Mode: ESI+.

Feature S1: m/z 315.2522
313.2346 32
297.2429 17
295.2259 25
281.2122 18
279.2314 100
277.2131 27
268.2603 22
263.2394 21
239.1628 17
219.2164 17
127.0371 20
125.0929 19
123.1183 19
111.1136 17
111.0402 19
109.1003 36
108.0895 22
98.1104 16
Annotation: Ion C18H35O4+, likely [M+H]+ of C18H34O4; structure open. Eluted at 5.6 min.

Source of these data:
Organism or sample type: Homo sapiens
Instrument: maXis
Material: house floor surface swab
Project: Amazon urbanization skin and environmental samples
Tags: Amazon, skin, environment, urbanization
